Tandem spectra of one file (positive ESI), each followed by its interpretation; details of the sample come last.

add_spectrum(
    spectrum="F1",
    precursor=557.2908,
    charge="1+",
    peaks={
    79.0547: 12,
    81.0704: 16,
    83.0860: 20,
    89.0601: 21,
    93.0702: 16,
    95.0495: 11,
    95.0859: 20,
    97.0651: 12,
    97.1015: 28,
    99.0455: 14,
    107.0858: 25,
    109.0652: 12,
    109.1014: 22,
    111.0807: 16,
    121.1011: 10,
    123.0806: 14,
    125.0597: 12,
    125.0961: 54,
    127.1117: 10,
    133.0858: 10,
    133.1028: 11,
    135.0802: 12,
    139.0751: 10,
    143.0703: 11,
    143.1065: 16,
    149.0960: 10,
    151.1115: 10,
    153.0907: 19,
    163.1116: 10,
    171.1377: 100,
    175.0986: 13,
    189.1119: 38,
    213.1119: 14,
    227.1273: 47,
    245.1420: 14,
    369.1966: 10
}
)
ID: By mass alone: 171.1377 C10H19O2+, 163.1116 C11H15O+, 151.1115 C10H15O+, 149.0960 C10H13O+, 143.1065 C8H15O2+, 143.0703 C7H11O3+, 135.0802 C9H11O+, 133.0858 C6H13O3+, 127.1117 C8H15O+, 125.0597 C7H9O2+, 123.0806 C8H11O+, 121.1011 C9H13+, 111.0807 C7H11O+, 109.1014 C8H13+, 109.0652 C7H9O+, 107.0858 C8H11+, 97.1015 C7H13+, 97.0651 C6H9O+, 95.0859 C7H11+, 95.0495 C6H7O+, 93.0702 C7H9+, 89.0601 C4H9O2+, 83.0860 C6H11+, 81.0704 C6H9+, 79.0547 C6H7+. Often a marker: 89.0601 (polyethylene glycol unit); isomers are possible. Ranked ion formulas (unconfirmed): C23H45N2O13+ (score 0.35, explains 92%). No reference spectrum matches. Retention time: 277 s.

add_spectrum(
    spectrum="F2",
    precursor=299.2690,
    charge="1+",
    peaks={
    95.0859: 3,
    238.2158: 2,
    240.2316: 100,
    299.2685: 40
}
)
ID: Likely formula C17H34N2O2 ([M+H]+, ion C17H35N2O2+). (p = 0.70). Retention time: 275 s.
Assigned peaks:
299.2685 C17H35N2O2+ precursor
240.2316 C15H30NO+ (loss of C2H5NO)

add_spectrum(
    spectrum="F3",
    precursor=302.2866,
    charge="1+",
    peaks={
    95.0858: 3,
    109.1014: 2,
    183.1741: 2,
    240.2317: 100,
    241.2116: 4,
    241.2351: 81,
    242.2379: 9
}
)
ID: Likely formula C17H36N2O2 ([M+H]+, ion C17H37N2O2+). What was isolated is the M+1 isotope of that ion. (p = 0.83). Retention time: 276 s.

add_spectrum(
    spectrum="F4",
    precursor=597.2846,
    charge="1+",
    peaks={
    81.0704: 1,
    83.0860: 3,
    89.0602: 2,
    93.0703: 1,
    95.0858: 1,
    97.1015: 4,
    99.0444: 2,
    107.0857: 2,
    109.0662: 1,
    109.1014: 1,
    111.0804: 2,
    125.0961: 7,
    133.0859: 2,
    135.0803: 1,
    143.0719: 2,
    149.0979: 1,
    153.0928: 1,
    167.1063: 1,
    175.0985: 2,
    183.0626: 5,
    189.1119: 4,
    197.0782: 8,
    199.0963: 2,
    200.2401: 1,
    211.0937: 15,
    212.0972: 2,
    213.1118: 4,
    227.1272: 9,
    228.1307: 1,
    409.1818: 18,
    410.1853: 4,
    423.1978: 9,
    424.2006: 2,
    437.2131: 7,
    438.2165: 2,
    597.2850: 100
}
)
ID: Tentative composition C28H46NaO12+. Retention time: 276 s.
Assigned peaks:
597.2850 C28H46NaO12+ precursor
437.2131 C21H34NaO8+
423.1978 C20H32NaO8+
409.1818 C19H30NaO8+
227.1272 C12H19O4+
213.1118 C11H17O4+
211.0937 C9H16NaO4+
199.0963 C10H15O4+
197.0782 C8H14NaO4+
189.1119 C9H17O4+
183.0626 C7H12NaO4+
167.1063 C10H15O2+
135.0803 C9H11O+
133.0859 C6H13O3+
111.0804 C7H11O+
109.1014 C8H13+
107.0857 C8H11+
99.0444 C5H7O2+
97.1015 C7H13+
95.0858 C7H11+
93.0703 C7H9+
89.0602 C4H9O2+
83.0860 C6H11+
81.0704 C6H9+

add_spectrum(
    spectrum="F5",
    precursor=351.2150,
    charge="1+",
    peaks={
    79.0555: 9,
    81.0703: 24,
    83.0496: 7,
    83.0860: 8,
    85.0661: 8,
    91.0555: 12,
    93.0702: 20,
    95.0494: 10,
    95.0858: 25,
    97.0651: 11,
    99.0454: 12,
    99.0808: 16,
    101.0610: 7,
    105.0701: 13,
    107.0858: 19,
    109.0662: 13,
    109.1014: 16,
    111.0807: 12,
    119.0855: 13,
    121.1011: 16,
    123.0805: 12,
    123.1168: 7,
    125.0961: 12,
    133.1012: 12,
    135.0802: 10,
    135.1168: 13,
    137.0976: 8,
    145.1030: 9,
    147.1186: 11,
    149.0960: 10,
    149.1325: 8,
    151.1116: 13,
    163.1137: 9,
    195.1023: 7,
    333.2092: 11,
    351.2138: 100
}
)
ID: Tentative composition C18H32NaO5+. (p = 0.58). Retention time: 275 s.
Assigned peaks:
351.2138 C18H32NaO5+ precursor
195.1023 C11H15O3+
151.1116 C10H15O+
149.1325 C11H17+
149.0960 C10H13O+
135.1168 C10H15+
135.0802 C9H11O+
133.1012 C10H13+
123.1168 C9H15+
123.0805 C8H11O+
121.1011 C9H13+
119.0855 C9H11+
111.0807 C7H11O+
109.1014 C8H13+
107.0858 C8H11+
105.0701 C8H9+
99.0808 C6H11O+
97.0651 C6H9O+
95.0858 C7H11+
95.0494 C6H7O+
93.0702 C7H9+
83.0860 C6H11+
83.0496 C5H7O+
81.0703 C6H9+

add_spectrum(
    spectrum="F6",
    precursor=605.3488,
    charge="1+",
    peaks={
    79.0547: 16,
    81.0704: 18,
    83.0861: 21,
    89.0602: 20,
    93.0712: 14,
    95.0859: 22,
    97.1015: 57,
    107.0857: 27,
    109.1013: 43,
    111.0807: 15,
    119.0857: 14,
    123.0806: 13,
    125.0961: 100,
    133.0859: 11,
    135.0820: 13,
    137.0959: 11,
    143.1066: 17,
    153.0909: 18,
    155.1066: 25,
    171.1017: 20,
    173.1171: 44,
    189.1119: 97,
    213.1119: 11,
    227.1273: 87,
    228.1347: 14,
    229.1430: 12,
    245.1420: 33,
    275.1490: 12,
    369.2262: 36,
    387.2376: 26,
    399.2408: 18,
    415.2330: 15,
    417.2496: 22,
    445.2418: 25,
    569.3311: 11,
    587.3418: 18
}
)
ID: Tentative composition C30H53O12+. (p = 0.51). Retention time: 275 s.
Assigned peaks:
587.3418 C30H51O11+ (loss of H2O)
569.3311 C30H49O10+ (loss of 2 H2O)
445.2418 C22H37O9+
417.2496 C21H37O8+
415.2330 C21H35O8+
387.2376 C20H35O7+
369.2262 C20H33O6+
275.1490 C13H23O6+
229.1430 C12H21O4+
227.1273 C12H19O4+
213.1119 C11H17O4+
189.1119 C9H17O4+
173.1171 C9H17O3+
171.1017 C9H15O3+
155.1066 C9H15O2+
153.0909 C9H13O2+
143.1066 C8H15O2+
137.0959 C9H13O+
133.0859 C6H13O3+
123.0806 C8H11O+
119.0857 C9H11+
111.0807 C7H11O+
109.1013 C8H13+
107.0857 C8H11+
97.1015 C7H13+
95.0859 C7H11+
89.0602 C4H9O2+
83.0861 C6H11+
81.0704 C6H9+
79.0547 C6H7+

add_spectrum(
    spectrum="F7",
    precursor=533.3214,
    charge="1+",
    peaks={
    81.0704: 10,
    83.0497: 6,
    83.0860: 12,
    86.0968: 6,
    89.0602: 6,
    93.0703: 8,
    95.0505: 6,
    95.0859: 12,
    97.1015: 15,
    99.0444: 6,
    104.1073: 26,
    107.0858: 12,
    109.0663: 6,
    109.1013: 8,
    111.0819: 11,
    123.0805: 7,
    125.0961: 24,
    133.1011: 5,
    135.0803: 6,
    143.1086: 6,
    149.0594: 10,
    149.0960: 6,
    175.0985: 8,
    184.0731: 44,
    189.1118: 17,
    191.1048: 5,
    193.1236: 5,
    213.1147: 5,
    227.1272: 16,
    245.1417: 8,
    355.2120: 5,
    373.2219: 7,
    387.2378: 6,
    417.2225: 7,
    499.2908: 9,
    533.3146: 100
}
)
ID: Ranked ion formulas (unconfirmed): C29H45N2O7+ (score 0.52, explains 92%). Assuming C29H45N2O7+: peaks explained: 387.2378 C20H35O7+, 373.2219 C19H33O7+, 355.2120 C19H31O6+, 227.1272 C12H19O4+, 189.1118 C9H17O4+, 149.0960 C10H13O+, 149.0594 C9H9O2+, 135.0803 C9H11O+, 133.1011 C10H13+, 123.0805 C8H11O+, 109.1013 C8H13+, 107.0858 C8H11+, 104.1073 C5H14NO+, 99.0444 C5H7O2+, 97.1015 C7H13+, 95.0859 C7H11+, 93.0703 C7H9+, 86.0968 C5H12N+, 83.0860 C6H11+, 83.0497 C5H7O+, 81.0704 C6H9+. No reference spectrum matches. Retention time: 275 s.

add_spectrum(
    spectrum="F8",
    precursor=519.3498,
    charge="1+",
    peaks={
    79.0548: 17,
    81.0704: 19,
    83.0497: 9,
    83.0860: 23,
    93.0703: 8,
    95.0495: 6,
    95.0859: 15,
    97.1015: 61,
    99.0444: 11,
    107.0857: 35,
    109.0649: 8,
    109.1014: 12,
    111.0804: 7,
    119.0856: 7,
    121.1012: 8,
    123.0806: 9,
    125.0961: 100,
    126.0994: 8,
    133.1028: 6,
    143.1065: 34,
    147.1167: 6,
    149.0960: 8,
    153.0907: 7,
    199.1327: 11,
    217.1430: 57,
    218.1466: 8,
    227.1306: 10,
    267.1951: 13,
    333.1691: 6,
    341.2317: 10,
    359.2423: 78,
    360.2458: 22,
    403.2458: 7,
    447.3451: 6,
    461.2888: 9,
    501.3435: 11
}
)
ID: Tentative composition C27H51O9+. Retention time: 274 s.
Assigned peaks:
501.3435 C27H49O8+ (loss of H2O)
359.2423 C19H35O6+
341.2317 C19H33O5+
267.1951 C16H27O3+
217.1430 C11H21O4+
199.1327 C11H19O3+
153.0907 C9H13O2+
149.0960 C10H13O+
147.1167 C11H15+
143.1065 C8H15O2+
123.0806 C8H11O+
121.1012 C9H13+
119.0856 C9H11+
111.0804 C7H11O+
109.1014 C8H13+
109.0649 C7H9O+
107.0857 C8H11+
99.0444 C5H7O2+
97.1015 C7H13+
95.0859 C7H11+
95.0495 C6H7O+
93.0703 C7H9+
83.0860 C6H11+
83.0497 C5H7O+
81.0704 C6H9+
79.0548 C6H7+

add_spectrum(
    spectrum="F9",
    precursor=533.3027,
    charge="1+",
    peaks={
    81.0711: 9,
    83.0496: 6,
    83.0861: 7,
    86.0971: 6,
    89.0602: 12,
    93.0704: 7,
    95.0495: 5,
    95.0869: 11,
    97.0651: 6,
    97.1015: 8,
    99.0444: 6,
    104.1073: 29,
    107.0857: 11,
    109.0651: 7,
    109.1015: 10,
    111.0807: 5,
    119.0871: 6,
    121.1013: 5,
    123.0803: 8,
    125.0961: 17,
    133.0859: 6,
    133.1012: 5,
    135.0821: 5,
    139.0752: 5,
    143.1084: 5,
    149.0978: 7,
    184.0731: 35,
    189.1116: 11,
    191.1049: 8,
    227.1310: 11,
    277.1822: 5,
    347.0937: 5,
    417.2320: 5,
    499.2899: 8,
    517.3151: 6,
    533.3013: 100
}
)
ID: By mass alone: 133.1012 C10H13+, 133.0859 C6H13O3+, 123.0803 C8H11O+, 121.1013 C9H13+, 111.0807 C7H11O+, 109.1015 C8H13+, 109.0651 C7H9O+, 107.0857 C8H11+, 104.1073 C5H14NO+, 99.0444 C5H7O2+, 97.1015 C7H13+, 97.0651 C6H9O+, 95.0495 C6H7O+, 93.0704 C7H9+, 89.0602 C4H9O2+, 83.0861 C6H11+, 83.0496 C5H7O+. Often a marker: 133.0859 (polyethylene glycol unit), 104.1073 (choline), 89.0602 (polyethylene glycol unit); isomers are possible. No confident formula. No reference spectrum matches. Retention time: 277 s.

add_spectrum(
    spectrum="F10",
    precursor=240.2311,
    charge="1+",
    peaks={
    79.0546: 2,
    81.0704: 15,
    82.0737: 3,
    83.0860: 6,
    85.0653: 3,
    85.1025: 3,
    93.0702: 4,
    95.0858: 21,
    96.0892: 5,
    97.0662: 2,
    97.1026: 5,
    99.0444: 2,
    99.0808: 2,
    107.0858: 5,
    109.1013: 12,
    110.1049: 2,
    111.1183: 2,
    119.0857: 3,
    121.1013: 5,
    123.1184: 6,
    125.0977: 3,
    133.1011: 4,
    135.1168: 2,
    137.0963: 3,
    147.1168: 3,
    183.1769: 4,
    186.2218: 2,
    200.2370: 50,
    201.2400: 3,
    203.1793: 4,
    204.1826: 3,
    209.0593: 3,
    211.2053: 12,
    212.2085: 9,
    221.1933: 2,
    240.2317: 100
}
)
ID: Tentative composition C15H30NO+. (p = 0.88). Retention time: 275 s.
Assigned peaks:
240.2317 C15H30NO+ precursor
211.2053 C14H27O+ (loss of CH3N)
186.2218 C12H28N+ (loss of C3H2O)
121.1013 C9H13+
119.0857 C9H11+
109.1013 C8H13+
107.0858 C8H11+
99.0808 C6H11O+
95.0858 C7H11+
93.0702 C7H9+
85.0653 C5H9O+
83.0860 C6H11+
81.0704 C6H9+
79.0546 C6H7+

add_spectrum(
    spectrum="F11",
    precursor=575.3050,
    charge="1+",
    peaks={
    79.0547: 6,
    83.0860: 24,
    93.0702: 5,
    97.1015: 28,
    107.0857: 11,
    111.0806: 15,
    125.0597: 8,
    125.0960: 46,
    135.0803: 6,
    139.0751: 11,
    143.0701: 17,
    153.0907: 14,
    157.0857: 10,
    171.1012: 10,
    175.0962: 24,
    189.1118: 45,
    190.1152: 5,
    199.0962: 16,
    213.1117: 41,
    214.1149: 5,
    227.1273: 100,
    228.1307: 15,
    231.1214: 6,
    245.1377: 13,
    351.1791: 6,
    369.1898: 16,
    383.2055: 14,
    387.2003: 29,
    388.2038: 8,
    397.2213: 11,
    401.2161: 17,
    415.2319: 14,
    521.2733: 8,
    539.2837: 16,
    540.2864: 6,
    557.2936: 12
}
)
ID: Tentative composition C28H47O12+. Retention time: 275 s.
Assigned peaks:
557.2936 C28H45O11+ (loss of H2O)
539.2837 C28H43O10+ (loss of 2 H2O)
521.2733 C28H41O9+ (loss of 3 H2O)
415.2319 C21H35O8+
401.2161 C20H33O8+
397.2213 C21H33O7+
387.2003 C19H31O8+
383.2055 C20H31O7+
369.1898 C19H29O7+
351.1791 C19H27O6+
245.1377 C12H21O5+
227.1273 C12H19O4+
213.1117 C11H17O4+
199.0962 C10H15O4+
189.1118 C9H17O4+
175.0962 C8H15O4+
171.1012 C9H15O3+
157.0857 C8H13O3+
153.0907 C9H13O2+
143.0701 C7H11O3+
139.0751 C8H11O2+
135.0803 C9H11O+
125.0597 C7H9O2+
111.0806 C7H11O+
107.0857 C8H11+
97.1015 C7H13+
93.0702 C7H9+
83.0860 C6H11+
79.0547 C6H7+

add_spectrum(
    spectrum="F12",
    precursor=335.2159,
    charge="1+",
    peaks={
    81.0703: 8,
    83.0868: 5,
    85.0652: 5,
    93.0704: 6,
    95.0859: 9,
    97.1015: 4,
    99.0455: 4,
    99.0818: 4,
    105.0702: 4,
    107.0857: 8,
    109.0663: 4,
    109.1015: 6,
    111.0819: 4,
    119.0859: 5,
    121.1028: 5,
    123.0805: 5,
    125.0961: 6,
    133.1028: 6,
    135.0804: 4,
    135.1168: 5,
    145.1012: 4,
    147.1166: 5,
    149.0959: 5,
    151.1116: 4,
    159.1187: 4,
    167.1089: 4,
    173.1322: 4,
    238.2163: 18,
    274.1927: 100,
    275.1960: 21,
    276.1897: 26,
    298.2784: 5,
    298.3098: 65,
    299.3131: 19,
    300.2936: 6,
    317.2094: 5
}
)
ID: By mass alone: 123.0805 C8H11O+, 119.0859 C9H11+, 109.1015 C8H13+, 107.0857 C8H11+, 95.0859 C7H11+, 93.0704 C7H9+, 81.0703 C6H9+. No confident formula. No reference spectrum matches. Retention time: 273 s.

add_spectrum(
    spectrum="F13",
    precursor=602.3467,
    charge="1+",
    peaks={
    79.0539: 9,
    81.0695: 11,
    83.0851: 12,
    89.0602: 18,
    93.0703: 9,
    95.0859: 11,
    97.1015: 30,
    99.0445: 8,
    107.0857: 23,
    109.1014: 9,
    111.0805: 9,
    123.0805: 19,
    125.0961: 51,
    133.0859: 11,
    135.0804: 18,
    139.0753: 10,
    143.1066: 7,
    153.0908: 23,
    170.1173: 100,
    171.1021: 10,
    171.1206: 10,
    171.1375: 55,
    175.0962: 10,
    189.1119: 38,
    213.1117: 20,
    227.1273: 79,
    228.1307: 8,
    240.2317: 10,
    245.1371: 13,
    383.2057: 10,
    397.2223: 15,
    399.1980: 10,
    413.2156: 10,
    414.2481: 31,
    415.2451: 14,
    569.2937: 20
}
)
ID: By mass alone: 171.1021 C9H15O3+, 170.1173 C9H16NO2+, 143.1066 C8H15O2+, 135.0804 C9H11O+, 133.0859 C6H13O3+, 123.0805 C8H11O+, 111.0805 C7H11O+, 109.1014 C8H13+, 107.0857 C8H11+, 99.0445 C5H7O2+, 97.1015 C7H13+, 95.0859 C7H11+, 93.0703 C7H9+, 89.0602 C4H9O2+, 83.0851 C6H11+, 81.0695 C6H9+, 79.0539 C6H7+. Often a marker: 89.0602 (polyethylene glycol unit); isomers are possible. No confident formula. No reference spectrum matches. Retention time: 277 s.

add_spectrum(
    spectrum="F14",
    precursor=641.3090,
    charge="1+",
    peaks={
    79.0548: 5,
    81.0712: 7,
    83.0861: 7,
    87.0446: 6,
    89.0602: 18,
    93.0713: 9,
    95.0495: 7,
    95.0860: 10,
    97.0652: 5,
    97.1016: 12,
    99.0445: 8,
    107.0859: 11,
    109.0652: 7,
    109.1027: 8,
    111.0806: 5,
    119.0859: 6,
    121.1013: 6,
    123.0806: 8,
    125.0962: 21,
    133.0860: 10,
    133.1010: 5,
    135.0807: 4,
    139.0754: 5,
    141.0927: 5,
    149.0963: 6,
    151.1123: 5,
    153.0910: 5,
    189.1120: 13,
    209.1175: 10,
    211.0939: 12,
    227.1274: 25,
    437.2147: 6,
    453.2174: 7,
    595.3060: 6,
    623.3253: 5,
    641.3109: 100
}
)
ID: By mass alone: 149.0963 C10H13O+, 135.0807 C9H11O+, 133.1010 C10H13+, 133.0860 C6H13O3+, 123.0806 C8H11O+, 121.1013 C9H13+, 119.0859 C9H11+, 111.0806 C7H11O+, 109.0652 C7H9O+, 107.0859 C8H11+, 99.0445 C5H7O2+, 97.1016 C7H13+, 97.0652 C6H9O+, 95.0860 C7H11+, 95.0495 C6H7O+, 89.0602 C4H9O2+, 87.0446 C4H7O2+, 83.0861 C6H11+, 79.0548 C6H7+. Often a marker: 133.0860 (polyethylene glycol unit), 89.0602 (polyethylene glycol unit); isomers are possible. No confident formula. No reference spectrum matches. Retention time: 273 s.

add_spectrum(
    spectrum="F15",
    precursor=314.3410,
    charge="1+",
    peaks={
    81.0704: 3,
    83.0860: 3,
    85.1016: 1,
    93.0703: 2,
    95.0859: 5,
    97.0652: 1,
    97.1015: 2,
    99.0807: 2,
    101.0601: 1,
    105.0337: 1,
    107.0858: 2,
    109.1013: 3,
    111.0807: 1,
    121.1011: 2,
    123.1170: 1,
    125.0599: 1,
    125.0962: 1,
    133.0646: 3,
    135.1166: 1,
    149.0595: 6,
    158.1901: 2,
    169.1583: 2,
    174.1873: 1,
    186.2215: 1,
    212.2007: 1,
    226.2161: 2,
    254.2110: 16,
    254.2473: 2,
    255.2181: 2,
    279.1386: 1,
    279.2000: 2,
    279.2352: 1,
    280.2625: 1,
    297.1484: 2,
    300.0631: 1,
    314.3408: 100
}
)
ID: Composition C20H44NO+; not identified further. A better scan would help confirm this. Retention time: 277 s.

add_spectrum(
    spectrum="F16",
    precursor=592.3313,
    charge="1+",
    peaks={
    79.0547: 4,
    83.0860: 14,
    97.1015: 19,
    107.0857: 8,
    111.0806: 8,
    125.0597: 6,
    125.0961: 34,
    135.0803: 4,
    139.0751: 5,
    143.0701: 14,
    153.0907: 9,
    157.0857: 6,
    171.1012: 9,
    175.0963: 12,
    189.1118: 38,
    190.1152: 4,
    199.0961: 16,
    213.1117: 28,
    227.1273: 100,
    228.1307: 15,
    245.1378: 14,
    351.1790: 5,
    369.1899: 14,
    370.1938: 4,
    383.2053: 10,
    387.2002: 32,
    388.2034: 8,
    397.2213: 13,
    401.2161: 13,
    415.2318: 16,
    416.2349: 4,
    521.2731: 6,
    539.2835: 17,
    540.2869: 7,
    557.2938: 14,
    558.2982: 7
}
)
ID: Tentative composition C28H50NO12+. Retention time: 276 s.
Assigned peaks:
557.2938 C28H45O11+ (loss of H2O + NH3)
539.2835 C28H43O10+ (loss of 2 H2O + NH3)
521.2731 C28H41O9+ (loss of H9NO3)
415.2318 C21H35O8+
401.2161 C20H33O8+
397.2213 C21H33O7+
387.2002 C19H31O8+
383.2053 C20H31O7+
369.1899 C19H29O7+
245.1378 C12H21O5+
227.1273 C12H19O4+
213.1117 C11H17O4+
199.0961 C10H15O4+
189.1118 C9H17O4+
175.0963 C8H15O4+
171.1012 C9H15O3+
157.0857 C8H13O3+
153.0907 C9H13O2+
143.0701 C7H11O3+
139.0751 C8H11O2+
135.0803 C9H11O+
125.0597 C7H9O2+
111.0806 C7H11O+
107.0857 C8H11+
97.1015 C7H13+
83.0860 C6H11+

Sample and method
Source given for the study: environmental samples
Acquired on: Q Exactive
Study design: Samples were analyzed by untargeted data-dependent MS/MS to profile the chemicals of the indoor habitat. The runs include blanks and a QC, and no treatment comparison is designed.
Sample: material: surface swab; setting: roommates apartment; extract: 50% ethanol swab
Project: MS Human Habitat Group 4
MassIVE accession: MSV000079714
